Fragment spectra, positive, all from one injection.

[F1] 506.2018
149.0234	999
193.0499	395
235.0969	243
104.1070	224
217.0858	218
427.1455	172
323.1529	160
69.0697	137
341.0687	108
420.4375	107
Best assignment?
Best ion formula, uncertain: C25H32NO10+. This ion alone may not settle the call. Confidence 0.86. Retention 14.9 min.
Annotated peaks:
- m/z 235.0969 C13H15O4+
- m/z 217.0858 C13H13O3+
- m/z 193.0499 C10H9O4+
- m/z 149.0234 C8H5O3+
- m/z 69.0697 C5H9+

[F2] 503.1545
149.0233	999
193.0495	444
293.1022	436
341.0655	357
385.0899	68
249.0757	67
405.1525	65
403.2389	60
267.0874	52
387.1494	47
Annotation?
Likely formula C25H26O11 ([M+H]+, ion C25H27O11+). Confidence 0.84. Retention 14.4 min.
Annotated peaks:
- m/z 341.0655 C18H13O7+ (loss of C7H14O4)
- m/z 293.1022 C15H17O6+
- m/z 249.0757 C13H13O5+
- m/z 193.0495 C10H9O4+
- m/z 149.0233 C8H5O3+

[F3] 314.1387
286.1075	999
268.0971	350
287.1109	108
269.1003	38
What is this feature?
[M+H]+ of C18H19NO4, probably Coumarin 314, CCOC(=O)c1cc2cc3c4c(c2oc1=O)CCCN4CCC3. Likely class: Coumarins and derivatives. Confidence 0.86. Retention 15.6 min.
Annotated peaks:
- m/z 286.1075 C16H16NO4+ (loss of C2H4)
- m/z 268.0971 C16H14NO3+ (loss of C2H6O)
Chance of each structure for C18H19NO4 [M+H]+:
- Coumarin 314, CCOC(=O)c1cc2cc3c4c(c2oc1=O)CCCN4CCC3: 0.86
- something else: 0.14

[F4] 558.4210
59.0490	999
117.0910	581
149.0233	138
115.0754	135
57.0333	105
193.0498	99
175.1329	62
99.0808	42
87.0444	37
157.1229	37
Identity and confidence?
[M+NH4]+ of C27H56O10, probably PPG (9), CC(O)COC(C)COC(C)COC(C)COC(C)COC(C)COC(C)COC(C)COC(C)CO. Likely class: Organooxygen compounds. Confidence 0.85. Retention 14.4 min.
Annotated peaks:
- m/z 193.0498 C10H9O4+
- m/z 175.1329 C9H19O3+
- m/z 149.0233 C8H5O3+
- m/z 117.0910 C6H13O2+
- m/z 115.0754 C6H11O2+
- m/z 99.0808 C6H11O+
- m/z 59.0490 C3H7O+
- m/z 57.0333 C3H5O+
Chance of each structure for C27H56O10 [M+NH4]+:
- PPG (9), CC(O)COC(C)COC(C)COC(C)COC(C)COC(C)COC(C)COC(C)COC(C)CO: 0.85
- something else: 0.15

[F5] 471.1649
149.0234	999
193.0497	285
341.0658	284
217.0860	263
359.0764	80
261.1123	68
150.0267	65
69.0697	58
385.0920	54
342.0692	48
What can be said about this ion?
Best ion formula, uncertain: C25H27O9+. Possibly formed in the source. Confidence 0.64. Retention 14.9 min.
Annotated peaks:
- m/z 385.0920 C20H17O8+ (loss of C5H10O)
- m/z 359.0764 C18H15O8+ (loss of C7H12O)
- m/z 341.0658 C18H13O7+ (loss of C7H14O2)
- m/z 261.1123 C15H17O4+
- m/z 217.0860 C13H13O3+
- m/z 193.0497 C10H9O4+
- m/z 149.0234 C8H5O3+
- m/z 69.0697 C5H9+

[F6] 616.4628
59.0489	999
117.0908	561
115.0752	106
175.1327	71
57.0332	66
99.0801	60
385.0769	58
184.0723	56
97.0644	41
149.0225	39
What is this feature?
[M+NH4]+ of C30H62O11, probably PPG (10), CC(O)COC(C)COC(C)COC(C)COC(C)COC(C)COC(C)COC(C)COC(C)COC(C)CO. Likely class: Organooxygen compounds. Confidence 0.79. Retention 15.6 min.
Annotated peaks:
- m/z 175.1327 C9H19O3+
- m/z 117.0908 C6H13O2+
- m/z 115.0752 C6H11O2+
- m/z 99.0801 C6H11O+
- m/z 97.0644 C6H9O+
- m/z 59.0489 C3H7O+
- m/z 57.0332 C3H5O+
Chance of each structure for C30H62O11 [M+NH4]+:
- PPG (10), CC(O)COC(C)COC(C)COC(C)COC(C)COC(C)COC(C)COC(C)COC(C)COC(C)CO: 0.79
- CC(O)COC(C)COC(C)COC(C)COC(C)COCC(C)OCC(C)OCC(C)OCC(C)OCC(C)O: 0.06
- something else: 0.15

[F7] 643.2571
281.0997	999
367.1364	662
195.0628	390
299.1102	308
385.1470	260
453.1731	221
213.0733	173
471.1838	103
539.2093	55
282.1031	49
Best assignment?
[M+Na]+ of C28H44O15, probably CC(O)CC(=O)OC(C)CC(=O)OC(C)CC(=O)OC(C)CC(=O)OC(C)CC(=O)OC(C)CC(=O)OC(C)CC(=O)O. Likely class: Carboxylic acids and derivatives. Confidence 0.80. Retention 14.6 min.
Annotated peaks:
- m/z 539.2093 C24H36NaO12+ (loss of C4H8O3)
- m/z 471.1838 C20H32NaO11+ (loss of C8H12O4)
- m/z 453.1731 C20H30NaO10+ (loss of C8H14O5)
- m/z 385.1470 C16H26NaO9+
- m/z 367.1364 C16H24NaO8+
- m/z 299.1102 C12H20NaO7+
- m/z 281.0997 C12H18NaO6+
- m/z 213.0733 C8H14NaO5+
- m/z 195.0628 C8H12NaO4+
Chance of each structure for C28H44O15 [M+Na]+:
- CC(O)CC(=O)OC(C)CC(=O)OC(C)CC(=O)OC(C)CC(=O)OC(C)CC(=O)OC(C)CC(=O)OC(C)CC(=O)O: 0.80
- something else: 0.20

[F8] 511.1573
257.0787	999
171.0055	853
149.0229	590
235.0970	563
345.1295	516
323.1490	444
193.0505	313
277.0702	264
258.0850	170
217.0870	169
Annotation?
Best ion formula, uncertain: C25H28NaO10+. Confidence 0.73. Retention 14.9 min.
Annotated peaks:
- m/z 323.1490 C17H23O6+ (loss of C8H5NaO4)
- m/z 277.0702 C14H13O6+
- m/z 257.0787 C13H14NaO4+
- m/z 235.0970 C13H15O4+
- m/z 149.0229 C8H5O3+

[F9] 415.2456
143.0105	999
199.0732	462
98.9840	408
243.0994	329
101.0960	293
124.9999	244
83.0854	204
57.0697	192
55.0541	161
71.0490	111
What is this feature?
Likely formula C18H39O8P ([M+H]+, ion C18H40O8P+). Likely class: Organic phosphoric acids and derivatives. Confidence 0.99. Retention 14.9 min.
Annotated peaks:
- m/z 243.0994 C8H20O6P+ (loss of C10H20O2)
- m/z 199.0732 C6H16O5P+
- m/z 143.0105 C2H8O5P+
- m/z 124.9999 C2H6O4P+
- m/z 101.0960 C6H13O+
- m/z 98.9840 H4O4P+
- m/z 83.0854 C6H11+
- m/z 71.0490 C4H7O+
- m/z 57.0697 C4H9+
- m/z 55.0541 C4H7+
Chance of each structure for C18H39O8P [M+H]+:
- bis(2-butoxyethyl) 2-(3-hydroxybutoxy)ethyl phosphate, CCCCOCCOP(=O)(OCCOCCCC)OCCOCCC(C)O: 0.30
- bis(2-butoxyethyl) 2-(2-hydroxybutoxy)ethyl phosphate, CCCCOCCOP(=O)(OCCOCCCC)OCCOCC(O)CC (in silico): 0.06
- bis(2-butoxyethyl) 2-(4-hydroxybutoxy)ethyl phosphate, CCCCOCCOP(=O)(OCCOCCCC)OCCOCCCCO: 0.05
- bis(2-butoxyethyl) 2-(1-hydroxybutoxy)ethyl phosphate, CCCCOCCOP(=O)(OCCOCCCC)OCCOC(O)CCC: 0.05
- something else: 0.54

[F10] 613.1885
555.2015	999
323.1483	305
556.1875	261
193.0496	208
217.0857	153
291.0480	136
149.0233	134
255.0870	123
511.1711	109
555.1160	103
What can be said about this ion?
Ion formula C29H34NaO13+; adduct and structure open. A better scan would help confirm this. Retention 15.2 min.

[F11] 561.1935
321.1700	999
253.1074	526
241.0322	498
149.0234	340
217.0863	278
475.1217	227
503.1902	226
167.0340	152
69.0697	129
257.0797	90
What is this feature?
Likely formula C26H34O12 ([M+Na]+, ion C26H34NaO12+). Confidence 0.80. Retention 15.4 min.
Annotated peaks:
- m/z 503.1902 C26H31O10+ (loss of H3NaO2)
- m/z 475.1217 C21H24NaO11+ (loss of C5H10O)
- m/z 321.1700 C18H25O5+
- m/z 253.1074 C13H17O5+
- m/z 241.0322 C8H10NaO7+
- m/z 217.0863 C13H13O3+
- m/z 167.0340 C8H7O4+
- m/z 149.0234 C8H5O3+
- m/z 69.0697 C5H9+

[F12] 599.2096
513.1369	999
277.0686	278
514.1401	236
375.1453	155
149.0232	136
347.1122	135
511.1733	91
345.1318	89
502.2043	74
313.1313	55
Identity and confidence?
Likely formula C29H36O12 ([M+Na]+, ion C29H36NaO12+). Confidence 0.89. Retention 14.6 min.
Annotated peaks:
- m/z 513.1369 C24H26NaO11+ (loss of C5H10O)
- m/z 347.1122 C18H19O7+
- m/z 277.0686 C12H14NaO6+
- m/z 149.0232 C8H5O3+

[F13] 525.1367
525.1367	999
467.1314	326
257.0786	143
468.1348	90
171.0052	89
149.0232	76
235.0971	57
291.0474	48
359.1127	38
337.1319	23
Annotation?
Likely formula C25H26O11 ([M+Na]+, ion C25H26NaO11+). Confidence 0.86. Retention 15.1 min.
Annotated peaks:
- m/z 525.1367 precursor
- m/z 467.1314 C23H24NaO9+ (loss of C2H2O2)
- m/z 359.1127 C19H19O7+ (loss of C6H7NaO4)
- m/z 291.0474 C12H12NaO7+
- m/z 257.0786 C13H14NaO4+
- m/z 235.0971 C13H15O4+
- m/z 149.0232 C8H5O3+

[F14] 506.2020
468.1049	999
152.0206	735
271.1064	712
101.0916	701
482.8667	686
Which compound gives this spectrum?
Best ion formula, uncertain: C25H32NO10+. This ion alone may not settle the call. Retention 14.6 min.

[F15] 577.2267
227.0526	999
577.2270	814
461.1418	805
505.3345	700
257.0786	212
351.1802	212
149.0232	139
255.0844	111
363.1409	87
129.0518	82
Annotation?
Likely formula C27H38O12 ([M+Na]+, ion C27H38NaO12+). A better scan would help confirm this. Confidence 0.84. Retention 14.6 min.
Annotated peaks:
- m/z 577.2270 precursor
- m/z 461.1418 C21H26NaO10+ (loss of C6H12O2)
- m/z 363.1409 C17H24NaO7+
- m/z 351.1802 C19H27O6+
- m/z 257.0786 C13H14NaO4+
- m/z 255.0844 C10H16NaO6+
- m/z 227.0526 C8H12NaO6+
- m/z 149.0232 C8H5O3+
- m/z 129.0518 C4H10NaO3+

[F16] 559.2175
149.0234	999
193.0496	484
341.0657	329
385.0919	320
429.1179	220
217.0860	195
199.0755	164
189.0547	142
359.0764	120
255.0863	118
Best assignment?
Candidate ion formulas, none certain: C29H35O11+ 0.86. If C29H35O11+: fragments: 429.1179 C22H21O9+, 385.0919 C20H17O8+, 359.0764 C18H15O8+, 341.0657 C18H13O7+, 255.0863 C12H15O6+, 217.0860 C13H13O3+, 199.0755 C13H11O2+, 193.0496 C10H9O4+, 189.0547 C11H9O3+, 149.0234 C8H5O3+. Retention 14.7 min.

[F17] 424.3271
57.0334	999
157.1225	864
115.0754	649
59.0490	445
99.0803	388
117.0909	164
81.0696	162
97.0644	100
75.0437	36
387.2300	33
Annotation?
Tentatively C=CCOCC(C)OCC(C)OCC(C)OCC(C)OCC(C)OCC(C)O (C21H42O7, [M+NH4]+). Confidence 0.62. Retention 15.4 min.
Annotated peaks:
- m/z 157.1225 C9H17O2+
- m/z 117.0909 C6H13O2+
- m/z 115.0754 C6H11O2+
- m/z 99.0803 C6H11O+
- m/z 97.0644 C6H9O+
- m/z 81.0696 C6H9+
- m/z 59.0490 C3H7O+
- m/z 57.0334 C3H5O+
Chance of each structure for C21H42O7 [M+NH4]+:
- C=CCOCC(C)OCC(C)OCC(C)OCC(C)OCC(C)OCC(C)O: 0.62
- C=CCOC(C)COC(C)COC(C)COC(C)COC(C)COC(C)CO (in silico): 0.03
- something else: 0.35

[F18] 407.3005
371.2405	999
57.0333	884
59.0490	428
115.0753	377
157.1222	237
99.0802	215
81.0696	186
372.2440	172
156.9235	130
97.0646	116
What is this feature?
Ion formula C21H43O7+; adduct and structure open. Likely class: Organooxygen compounds. Confidence 0.99. Retention 15.4 min.
Annotated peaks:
- m/z 157.1222 C9H17O2+
- m/z 115.0753 C6H11O2+
- m/z 99.0802 C6H11O+
- m/z 97.0646 C6H9O+
- m/z 81.0696 C6H9+
- m/z 59.0490 C3H7O+
- m/z 57.0333 C3H5O+

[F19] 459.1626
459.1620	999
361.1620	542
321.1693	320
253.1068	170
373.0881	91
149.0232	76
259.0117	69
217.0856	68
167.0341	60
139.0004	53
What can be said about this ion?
Likely formula C22H28O9 ([M+Na]+, ion C22H28NaO9+). Confidence 0.85. Retention 14.9 min.
Annotated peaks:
- m/z 459.1620 precursor
- m/z 373.0881 C17H18NaO8+ (loss of C5H10O)
- m/z 361.1620 C18H26NaO6+ (loss of C4H2O3)
- m/z 321.1693 C18H25O5+ (loss of C4H3NaO4)
- m/z 253.1068 C13H17O5+
- m/z 217.0856 C13H13O3+
- m/z 167.0341 C8H7O4+
- m/z 149.0232 C8H5O3+
- m/z 139.0004 C4H4NaO4+
Chance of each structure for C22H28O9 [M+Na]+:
- CC(C)(CO)COC(=O)c1ccc(C(=O)OCC(C)(C)COC(=O)C=CC(=O)O)cc1 (in silico): 0.15
- something else: 0.85

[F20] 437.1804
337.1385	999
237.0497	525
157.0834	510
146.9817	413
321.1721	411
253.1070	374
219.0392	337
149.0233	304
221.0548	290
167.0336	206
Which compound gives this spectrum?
Best ion formula, uncertain: C22H29O9+. A better scan would help confirm this. Some main peaks are unassigned, so the spectrum may be mixed. Retention 14.9 min.

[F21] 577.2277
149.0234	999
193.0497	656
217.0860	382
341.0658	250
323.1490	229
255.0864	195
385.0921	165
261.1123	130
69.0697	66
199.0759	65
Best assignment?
Likely formula C29H36O12 ([M+H]+, ion C29H37O12+). Confidence 0.74. Retention 15.0 min.
Annotated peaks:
- m/z 385.0921 C20H17O8+ (loss of C9H20O4)
- m/z 341.0658 C18H13O7+
- m/z 323.1490 C17H23O6+
- m/z 261.1123 C15H17O4+
- m/z 255.0864 C12H15O6+
- m/z 217.0860 C13H13O3+
- m/z 199.0759 C13H11O2+
- m/z 193.0497 C10H9O4+
- m/z 149.0234 C8H5O3+
- m/z 69.0697 C5H9+

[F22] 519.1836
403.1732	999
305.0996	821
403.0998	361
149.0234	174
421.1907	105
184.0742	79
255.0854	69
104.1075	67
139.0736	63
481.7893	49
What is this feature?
Likely formula C24H32O11 ([M+Na]+, ion C24H32NaO11+). A better scan would help confirm this. Confidence 0.91. Retention 14.5 min.
Annotated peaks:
- m/z 403.1732 C20H28NaO7+ (loss of C4H4O4)
- m/z 403.0998 C18H20NaO9+ (loss of C6H12O2)
- m/z 305.0996 C14H18NaO6+
- m/z 255.0854 C12H15O6+
- m/z 149.0234 C8H5O3+
- m/z 139.0736 C6H12NaO2+

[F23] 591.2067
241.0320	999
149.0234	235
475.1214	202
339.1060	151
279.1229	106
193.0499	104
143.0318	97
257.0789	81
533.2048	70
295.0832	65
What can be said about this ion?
Ion formula C29H35O13+; adduct and structure open. This ion alone may not settle the call. Retention 14.9 min.

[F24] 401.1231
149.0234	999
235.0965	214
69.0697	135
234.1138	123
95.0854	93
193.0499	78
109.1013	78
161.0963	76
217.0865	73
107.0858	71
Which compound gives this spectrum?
Likely formula C21H20O8 ([M+H]+, ion C21H21O8+). Confidence 0.79. Retention 14.7 min.
Annotated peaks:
- m/z 235.0965 C13H15O4+ (loss of C8H6O4)
- m/z 217.0865 C13H13O3+ (loss of C8H8O5)
- m/z 193.0499 C10H9O4+
- m/z 161.0963 C11H13O+
- m/z 149.0234 C8H5O3+
- m/z 109.1013 C8H13+
- m/z 107.0858 C8H11+
- m/z 95.0854 C7H11+
- m/z 69.0697 C5H9+

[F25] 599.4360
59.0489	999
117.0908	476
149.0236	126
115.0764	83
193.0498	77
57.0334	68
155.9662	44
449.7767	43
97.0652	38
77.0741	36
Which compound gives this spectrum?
Tentatively PPG (10), CC(O)COC(C)COC(C)COC(C)COC(C)COC(C)COC(C)COC(C)COC(C)COC(C)CO (C30H62O11, [M+H]+). Likely class: Organooxygen compounds. Confidence 0.70. Retention 15.4 min.
Annotated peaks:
- m/z 193.0498 C10H9O4+
- m/z 149.0236 C8H5O3+
- m/z 117.0908 C6H13O2+
- m/z 59.0489 C3H7O+
- m/z 57.0334 C3H5O+
Chance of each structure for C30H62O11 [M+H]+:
- PPG (10), CC(O)COC(C)COC(C)COC(C)COC(C)COC(C)COC(C)COC(C)COC(C)COC(C)CO: 0.70
- CC(O)COC(C)COC(C)COC(C)COC(C)COCC(C)OCC(C)OCC(C)OCC(C)OCC(C)O: 0.05
- something else: 0.25

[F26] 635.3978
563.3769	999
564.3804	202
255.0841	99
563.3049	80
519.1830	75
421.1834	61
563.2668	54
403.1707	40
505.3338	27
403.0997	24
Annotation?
Likely formula C30H60O12 ([M+Na]+, ion C30H60NaO12+). A better scan would help confirm this. Confidence 0.89. Retention 15.6 min.
Annotated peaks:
- m/z 563.3769 C27H56NaO10+ (loss of C3H4O2)
- m/z 563.3049 C25H48NaO12+ (loss of C5H12)

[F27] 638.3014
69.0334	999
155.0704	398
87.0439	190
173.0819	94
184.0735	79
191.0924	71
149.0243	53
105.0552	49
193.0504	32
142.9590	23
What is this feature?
[M+NH4]+ of C28H44O15, probably CC(O)CC(=O)OC(C)CC(=O)OC(C)CC(=O)OC(C)CC(=O)OC(C)CC(=O)OC(C)CC(=O)OC(C)CC(=O)O. Likely class: Carboxylic acids and derivatives. Confidence 0.76. Retention 14.7 min.
Annotated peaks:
- m/z 155.0704 C8H11O3+
- m/z 105.0552 C4H9O3+
- m/z 87.0439 C4H7O2+
- m/z 69.0334 C4H5O+
Chance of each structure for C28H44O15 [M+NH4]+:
- CC(O)CC(=O)OC(C)CC(=O)OC(C)CC(=O)OC(C)CC(=O)OC(C)CC(=O)OC(C)CC(=O)OC(C)CC(=O)O: 0.76
- something else: 0.24

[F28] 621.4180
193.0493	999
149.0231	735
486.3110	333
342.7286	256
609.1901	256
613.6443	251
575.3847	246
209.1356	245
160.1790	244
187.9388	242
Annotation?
Ion formula C30H62NaO11+; adduct and structure open. This ion alone may not settle the call. Retention 15.3 min.

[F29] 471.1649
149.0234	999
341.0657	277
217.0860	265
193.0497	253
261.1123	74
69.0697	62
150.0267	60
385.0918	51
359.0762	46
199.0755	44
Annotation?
Best ion formula, uncertain: C25H27O9+. This ion alone may not settle the call. Confidence 0.66. Retention 14.5 min.
Annotated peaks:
- m/z 385.0918 C20H17O8+ (loss of C5H10O)
- m/z 359.0762 C18H15O8+ (loss of C7H12O)
- m/z 341.0657 C18H13O7+ (loss of C7H14O2)
- m/z 261.1123 C15H17O4+
- m/z 217.0860 C13H13O3+
- m/z 199.0755 C13H11O2+
- m/z 193.0497 C10H9O4+
- m/z 149.0234 C8H5O3+
- m/z 69.0697 C5H9+

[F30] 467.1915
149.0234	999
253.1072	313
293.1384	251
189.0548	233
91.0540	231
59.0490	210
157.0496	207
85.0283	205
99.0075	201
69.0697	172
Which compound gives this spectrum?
Best ion formula, uncertain: C23H31O10+. Confidence 0.61. Retention 15.2 min.
Annotated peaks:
- m/z 293.1384 C16H21O5+ (loss of C7H10O5)
- m/z 253.1072 C13H17O5+
- m/z 189.0548 C11H9O3+
- m/z 157.0496 C7H9O4+
- m/z 149.0234 C8H5O3+
- m/z 99.0075 C4H3O3+
- m/z 91.0540 C7H7+
- m/z 85.0283 C4H5O2+
- m/z 69.0697 C5H9+
- m/z 59.0490 C3H7O+

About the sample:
Source given for the study: environmental samples
Instrument: Q Exactive
Study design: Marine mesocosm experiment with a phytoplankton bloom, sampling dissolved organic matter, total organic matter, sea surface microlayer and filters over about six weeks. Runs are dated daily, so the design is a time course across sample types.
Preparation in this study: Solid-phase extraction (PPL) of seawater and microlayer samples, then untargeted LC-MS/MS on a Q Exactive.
Setting: seaspray mesocosm
Material: total organic matter
Extract: solid-phase extraction (PPL)
Project: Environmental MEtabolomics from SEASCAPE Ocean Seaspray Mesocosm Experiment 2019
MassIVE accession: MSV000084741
